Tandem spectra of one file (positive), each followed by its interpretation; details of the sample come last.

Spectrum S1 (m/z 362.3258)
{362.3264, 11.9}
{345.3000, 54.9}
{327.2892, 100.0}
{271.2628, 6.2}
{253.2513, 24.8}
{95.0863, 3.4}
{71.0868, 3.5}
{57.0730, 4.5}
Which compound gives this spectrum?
Probably MG 17:0, C20H40O4, as [M+NH4]+. It comes off at 3.1 min.
Assigned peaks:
  271.2628: C17H35O2+
  327.2892: C20H39O3+
  345.3000: C20H41O4+
  362.3264: C20H44NO4+ (precursor)

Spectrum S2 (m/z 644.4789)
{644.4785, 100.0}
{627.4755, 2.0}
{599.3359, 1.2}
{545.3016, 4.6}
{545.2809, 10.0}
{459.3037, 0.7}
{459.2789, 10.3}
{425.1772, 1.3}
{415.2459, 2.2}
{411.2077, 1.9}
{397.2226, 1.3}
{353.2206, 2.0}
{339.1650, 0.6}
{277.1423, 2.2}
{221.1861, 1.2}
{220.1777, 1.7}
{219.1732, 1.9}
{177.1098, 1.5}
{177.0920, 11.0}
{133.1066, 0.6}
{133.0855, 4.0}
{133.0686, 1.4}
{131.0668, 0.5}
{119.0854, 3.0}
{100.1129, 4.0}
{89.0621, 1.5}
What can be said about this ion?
Low-mass fragments fit 119.0854 C9H11+, 100.1129 C6H14N+. No confident formula. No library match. It comes off at 3.3 min.

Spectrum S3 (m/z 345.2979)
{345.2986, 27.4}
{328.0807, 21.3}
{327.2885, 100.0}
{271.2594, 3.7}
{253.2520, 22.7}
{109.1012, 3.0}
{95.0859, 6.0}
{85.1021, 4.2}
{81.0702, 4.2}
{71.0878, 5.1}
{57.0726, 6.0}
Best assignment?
A weak lead: MG 17:0, C20H40O4, [M+H]+. It comes off at 3.1 min.
Assigned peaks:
  81.0702: C6H9+
  85.1021: C6H13+
  95.0859: C7H11+
  253.2520: C17H33O+
  327.2885: C20H39O3+
  345.2986: C20H41O4+ (precursor)

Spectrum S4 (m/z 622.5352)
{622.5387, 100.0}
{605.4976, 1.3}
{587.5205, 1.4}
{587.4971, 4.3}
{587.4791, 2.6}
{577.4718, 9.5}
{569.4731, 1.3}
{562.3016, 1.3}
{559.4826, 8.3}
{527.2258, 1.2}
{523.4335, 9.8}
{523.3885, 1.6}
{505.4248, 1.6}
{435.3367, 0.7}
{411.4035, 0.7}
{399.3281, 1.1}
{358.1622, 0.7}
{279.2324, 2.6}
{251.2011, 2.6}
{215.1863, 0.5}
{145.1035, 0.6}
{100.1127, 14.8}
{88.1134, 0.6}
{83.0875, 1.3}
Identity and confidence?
Tentative composition C38H72NO5+. A better scan would help confirm this. It comes off at 3.3 min.
Assigned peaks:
  251.2011: C16H27O2+
  279.2324: C18H31O2+
  505.4248: C32H57O4+
  523.4335: C32H59O5+
  622.5387: C38H72NO5+ (precursor)

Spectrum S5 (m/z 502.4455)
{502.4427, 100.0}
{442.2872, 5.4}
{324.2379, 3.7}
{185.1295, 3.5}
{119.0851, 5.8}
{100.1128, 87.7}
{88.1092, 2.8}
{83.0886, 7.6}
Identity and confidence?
Low-mass fragments fit 119.0851 C9H11+, 100.1128 C6H14N+. Ranked ion formulas (unconfirmed): C29H60NO5+ 0.44. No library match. It comes off at 3.4 min.

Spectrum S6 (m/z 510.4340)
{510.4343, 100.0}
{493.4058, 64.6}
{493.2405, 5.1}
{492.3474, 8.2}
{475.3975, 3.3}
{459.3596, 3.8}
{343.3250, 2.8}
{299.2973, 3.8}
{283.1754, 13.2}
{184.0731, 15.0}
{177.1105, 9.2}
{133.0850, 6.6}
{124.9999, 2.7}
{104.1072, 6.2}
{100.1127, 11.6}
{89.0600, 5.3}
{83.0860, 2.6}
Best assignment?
Tentative composition C27H60NO7+. This spectrum alone may not be enough to confirm it. It comes off at 3.0 min.

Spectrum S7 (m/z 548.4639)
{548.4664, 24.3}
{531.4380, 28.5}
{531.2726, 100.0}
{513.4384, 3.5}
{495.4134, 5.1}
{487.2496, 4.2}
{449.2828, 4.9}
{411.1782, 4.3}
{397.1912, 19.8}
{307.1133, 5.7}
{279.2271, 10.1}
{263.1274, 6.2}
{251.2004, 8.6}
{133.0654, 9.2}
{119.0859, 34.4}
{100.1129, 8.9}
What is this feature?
Precursor loses NH3 to 531.4380. Low-mass fragments fit 119.0859 C9H11+, 100.1129 C6H14N+. No confident formula. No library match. It comes off at 3.3 min.

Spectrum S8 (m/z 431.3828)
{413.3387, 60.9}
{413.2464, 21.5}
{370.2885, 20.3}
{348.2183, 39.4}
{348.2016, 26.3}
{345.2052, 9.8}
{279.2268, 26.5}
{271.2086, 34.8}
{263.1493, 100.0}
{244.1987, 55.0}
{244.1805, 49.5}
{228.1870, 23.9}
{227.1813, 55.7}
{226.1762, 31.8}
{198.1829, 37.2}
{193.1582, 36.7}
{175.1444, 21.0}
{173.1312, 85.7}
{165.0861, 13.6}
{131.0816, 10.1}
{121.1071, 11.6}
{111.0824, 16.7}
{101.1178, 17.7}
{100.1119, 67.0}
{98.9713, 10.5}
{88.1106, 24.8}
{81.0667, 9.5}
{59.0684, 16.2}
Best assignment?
Low-mass fragments fit 131.0816 C5H11N2O2+, 100.1119 C6H14N+. No confident formula. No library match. It comes off at 3.0 min.

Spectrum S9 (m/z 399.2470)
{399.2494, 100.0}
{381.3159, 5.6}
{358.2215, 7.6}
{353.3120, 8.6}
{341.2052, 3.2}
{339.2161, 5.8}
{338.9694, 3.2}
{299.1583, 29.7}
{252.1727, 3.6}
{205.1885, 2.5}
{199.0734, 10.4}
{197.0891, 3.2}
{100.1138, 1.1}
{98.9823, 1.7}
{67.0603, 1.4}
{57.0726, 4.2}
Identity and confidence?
Tentative composition C18H40O7P+. A better scan would help confirm this. It comes off at 3.1 min.

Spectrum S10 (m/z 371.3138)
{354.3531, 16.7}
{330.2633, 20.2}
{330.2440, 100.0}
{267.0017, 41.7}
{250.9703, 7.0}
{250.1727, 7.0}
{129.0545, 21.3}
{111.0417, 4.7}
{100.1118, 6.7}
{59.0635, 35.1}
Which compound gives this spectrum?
Tentative composition C22H43O4+. A better scan would help confirm this. It comes off at 3.1 min.

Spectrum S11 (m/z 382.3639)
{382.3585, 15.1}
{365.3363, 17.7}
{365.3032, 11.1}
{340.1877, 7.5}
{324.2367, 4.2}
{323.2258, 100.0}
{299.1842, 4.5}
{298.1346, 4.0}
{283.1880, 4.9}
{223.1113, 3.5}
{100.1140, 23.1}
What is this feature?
Tentative composition C24H48NO2+. It comes off at 3.1 min.

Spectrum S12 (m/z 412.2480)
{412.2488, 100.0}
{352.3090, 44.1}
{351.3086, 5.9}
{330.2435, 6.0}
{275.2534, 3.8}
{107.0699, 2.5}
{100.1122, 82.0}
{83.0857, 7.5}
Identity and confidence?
Low-mass fragments fit 100.1122 C6H14N+, 83.0857 C6H11+. No confident formula. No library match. It comes off at 3.1 min.

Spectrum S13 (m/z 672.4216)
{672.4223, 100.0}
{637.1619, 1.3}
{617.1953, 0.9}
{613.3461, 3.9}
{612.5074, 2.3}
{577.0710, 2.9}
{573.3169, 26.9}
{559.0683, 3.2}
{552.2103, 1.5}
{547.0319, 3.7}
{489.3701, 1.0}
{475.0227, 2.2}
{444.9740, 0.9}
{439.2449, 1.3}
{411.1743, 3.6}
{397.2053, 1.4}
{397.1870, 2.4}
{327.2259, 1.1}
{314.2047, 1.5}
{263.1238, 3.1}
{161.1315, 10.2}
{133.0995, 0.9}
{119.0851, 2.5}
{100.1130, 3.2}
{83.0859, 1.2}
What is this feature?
Low-mass fragments fit 119.0851 C9H11+, 100.1130 C6H14N+. No confident formula. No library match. It comes off at 3.1 min.

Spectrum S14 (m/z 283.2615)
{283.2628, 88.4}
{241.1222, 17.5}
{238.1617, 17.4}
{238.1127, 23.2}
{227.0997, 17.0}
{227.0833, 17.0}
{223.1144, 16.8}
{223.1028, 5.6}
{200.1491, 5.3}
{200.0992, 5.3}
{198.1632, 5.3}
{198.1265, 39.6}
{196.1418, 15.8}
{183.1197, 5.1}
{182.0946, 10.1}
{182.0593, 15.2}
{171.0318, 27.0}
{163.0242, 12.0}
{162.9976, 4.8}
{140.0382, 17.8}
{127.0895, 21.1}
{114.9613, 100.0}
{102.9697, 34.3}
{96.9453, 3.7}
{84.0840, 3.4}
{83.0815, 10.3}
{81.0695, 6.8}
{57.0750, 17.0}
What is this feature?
The ion is C18H35O2+. A better scan would help confirm this. It comes off at 3.1 min.

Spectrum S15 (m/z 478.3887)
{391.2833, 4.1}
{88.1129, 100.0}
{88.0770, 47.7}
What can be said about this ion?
The ion is C29H52NO4+. A better scan would help confirm this. It comes off at 3.4 min.
Assigned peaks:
  88.1129: C5H14N+
  391.2833: C24H39O4+

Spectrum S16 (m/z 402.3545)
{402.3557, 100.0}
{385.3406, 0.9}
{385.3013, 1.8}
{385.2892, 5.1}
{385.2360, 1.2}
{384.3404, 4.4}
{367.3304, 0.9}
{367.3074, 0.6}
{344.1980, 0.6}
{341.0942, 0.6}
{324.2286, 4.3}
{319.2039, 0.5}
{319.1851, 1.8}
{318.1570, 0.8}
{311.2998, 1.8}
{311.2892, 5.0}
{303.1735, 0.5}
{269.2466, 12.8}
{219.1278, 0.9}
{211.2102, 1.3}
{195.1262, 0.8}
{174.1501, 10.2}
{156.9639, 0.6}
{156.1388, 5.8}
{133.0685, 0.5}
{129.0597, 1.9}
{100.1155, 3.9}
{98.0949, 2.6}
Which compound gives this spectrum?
Tentative composition C23H48NO4+. A better scan would help confirm this. It comes off at 3.1 min.

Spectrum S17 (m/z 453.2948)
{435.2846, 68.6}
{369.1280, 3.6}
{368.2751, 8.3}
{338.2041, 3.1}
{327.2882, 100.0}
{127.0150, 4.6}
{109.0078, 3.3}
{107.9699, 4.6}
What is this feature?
Tentative composition C22H46O7P+. A better scan would help confirm this. It comes off at 3.2 min.
Assigned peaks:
  127.0150: C2H8O4P+
  327.2882: C20H39O3+

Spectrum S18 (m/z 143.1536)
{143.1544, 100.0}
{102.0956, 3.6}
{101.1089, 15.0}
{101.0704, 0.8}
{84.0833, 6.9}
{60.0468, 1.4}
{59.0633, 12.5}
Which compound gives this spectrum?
Tentative composition C8H19N2+. This spectrum alone may not be enough to confirm it. It comes off at 3.1 min.

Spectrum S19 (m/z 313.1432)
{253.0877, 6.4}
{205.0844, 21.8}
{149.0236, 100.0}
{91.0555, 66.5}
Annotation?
Likely Benzyl butyl phthalate, CCCCOC(=O)c1ccccc1C(=O)OCc1ccccc1 or a close isomer (C19H20O4, [M+H]+). Class: Benzene and substituted derivatives. A better scan would help confirm this. It comes off at 3.1 min.
Ranked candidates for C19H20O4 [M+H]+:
  Benzyl butyl phthalate, CCCCOC(=O)c1ccccc1C(=O)OCc1ccccc1 (0.80)
  none of these (0.20)
Assigned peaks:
  149.0236: C8H5O3+
  253.0877: C16H13O3+

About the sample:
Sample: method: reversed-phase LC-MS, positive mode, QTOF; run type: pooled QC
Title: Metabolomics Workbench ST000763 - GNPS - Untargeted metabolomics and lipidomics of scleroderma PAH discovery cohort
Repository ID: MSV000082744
